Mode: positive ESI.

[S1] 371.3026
112.0867 [742] "C5H10N3+", 115.0867 [363] "C5H11N2O+", 130.0867 [1079] "C6H12NO2+", 166.9330 [267], 172.1080 [5244] "C7H14N3O2+", 311.2695 [527] "C18H35N2O2+ (CH4N2O lost)", 312.2525 [1340] "C18H34NO3+ (CH5N3 lost)", 354.2747 [1990] "C19H36N3O3+ (NH3 lost)", 371.3022 [10000] "C19H39N4O3+ (precursor)"
-> [M+H]+ of C19H38N4O3; probably CCCCCCCCCCCC(=O)NC(CCCN=C(N)N)C(=O)OC or a near isomer. Likely class: Carboxylic acids and derivatives. RT 4.2 min.
Possible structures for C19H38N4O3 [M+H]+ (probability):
  CCCCCCCCCCCC(=O)NC(CCCN=C(N)N)C(=O)OC: 0.75
  none of these: 0.25

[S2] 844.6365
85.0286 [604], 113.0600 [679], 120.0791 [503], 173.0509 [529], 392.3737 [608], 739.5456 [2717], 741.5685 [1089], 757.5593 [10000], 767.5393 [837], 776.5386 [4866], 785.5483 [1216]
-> Fragments with one fitting formula: 113.0600 C6H9O2+, 85.0286 C4H5O2+. RT 10.7 min.

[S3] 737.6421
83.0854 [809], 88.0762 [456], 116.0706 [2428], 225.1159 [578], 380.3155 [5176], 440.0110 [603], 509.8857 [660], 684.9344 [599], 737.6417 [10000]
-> Fragments with one fitting formula: 116.0706 C5H10NO2+, 88.0762 C4H10NO+, 83.0854 C6H11+. RT 11.5 min.

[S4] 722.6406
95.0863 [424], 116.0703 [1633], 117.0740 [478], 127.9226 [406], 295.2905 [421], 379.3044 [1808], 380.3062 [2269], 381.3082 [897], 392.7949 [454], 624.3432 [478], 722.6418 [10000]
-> Fragments with one fitting formula: 116.0703 C5H10NO2+, 95.0863 C7H11+. RT 11.5 min.

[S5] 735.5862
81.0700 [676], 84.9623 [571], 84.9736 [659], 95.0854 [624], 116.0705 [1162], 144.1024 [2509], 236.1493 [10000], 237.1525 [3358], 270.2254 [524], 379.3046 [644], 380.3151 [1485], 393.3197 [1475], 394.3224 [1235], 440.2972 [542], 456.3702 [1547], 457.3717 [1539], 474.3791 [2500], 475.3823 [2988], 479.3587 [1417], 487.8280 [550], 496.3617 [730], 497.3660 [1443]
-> Fragments with one fitting formula: 144.1024 C7H14NO2+, 116.0705 C5H10NO2+, 95.0854 C7H11+, 81.0700 C6H9+. RT 12.2 min.

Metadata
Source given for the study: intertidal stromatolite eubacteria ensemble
Acquired on: Q Exactive
Preparation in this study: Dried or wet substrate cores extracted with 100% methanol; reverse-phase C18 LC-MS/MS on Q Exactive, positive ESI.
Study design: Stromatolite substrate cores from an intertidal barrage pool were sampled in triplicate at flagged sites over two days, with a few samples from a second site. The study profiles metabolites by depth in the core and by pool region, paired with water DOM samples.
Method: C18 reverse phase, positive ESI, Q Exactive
Core depth: top
Material: stromatolite substrate core
Setting: Lower of pool
Extract: methanol (100%)
Time: day 1
Study: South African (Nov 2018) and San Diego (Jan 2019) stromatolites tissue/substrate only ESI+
